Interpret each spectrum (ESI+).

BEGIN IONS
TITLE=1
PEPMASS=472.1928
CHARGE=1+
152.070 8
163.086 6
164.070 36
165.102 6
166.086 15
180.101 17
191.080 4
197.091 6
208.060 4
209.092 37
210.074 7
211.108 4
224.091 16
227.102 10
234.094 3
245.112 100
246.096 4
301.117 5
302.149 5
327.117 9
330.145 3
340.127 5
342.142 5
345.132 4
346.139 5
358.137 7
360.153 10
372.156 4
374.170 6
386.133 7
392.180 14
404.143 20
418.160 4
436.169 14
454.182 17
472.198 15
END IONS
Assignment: Neutral losses: H2O to 454.182, 2 H2O to 436.169. Fragments with one fitting formula: 166.086 C9H12NO2+, 165.102 C9H13N2O+, 152.070 C8H10NO2+. RT 0.9 min.

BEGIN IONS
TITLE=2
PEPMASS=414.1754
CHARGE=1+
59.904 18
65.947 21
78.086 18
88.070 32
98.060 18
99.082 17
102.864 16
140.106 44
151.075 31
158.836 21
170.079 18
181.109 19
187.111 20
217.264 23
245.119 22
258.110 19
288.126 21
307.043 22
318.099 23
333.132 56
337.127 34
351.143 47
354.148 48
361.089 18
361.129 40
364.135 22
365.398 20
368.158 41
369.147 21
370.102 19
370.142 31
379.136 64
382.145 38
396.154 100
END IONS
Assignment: Ion formula probably C19H28NO9+. RT 3.7 min.

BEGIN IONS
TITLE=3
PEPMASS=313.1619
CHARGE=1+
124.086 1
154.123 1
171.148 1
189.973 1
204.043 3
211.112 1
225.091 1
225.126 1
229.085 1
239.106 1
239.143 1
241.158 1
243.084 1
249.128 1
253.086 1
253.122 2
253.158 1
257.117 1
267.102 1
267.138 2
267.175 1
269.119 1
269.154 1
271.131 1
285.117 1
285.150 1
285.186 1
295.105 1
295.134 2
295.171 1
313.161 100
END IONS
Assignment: Fragments with one fitting formula: 171.148 C9H19N2O+, 124.086 C6H10N3+. RT 5.2 min.

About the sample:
Source given for the study: environmental samples
MS platform: LTQ Orbitrap Elite
Material: seawater dissolved organic matter
Method: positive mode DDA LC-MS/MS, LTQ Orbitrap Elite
Setting: coastal pier, diel sampling
Extract: PPL solid-phase extraction
Title: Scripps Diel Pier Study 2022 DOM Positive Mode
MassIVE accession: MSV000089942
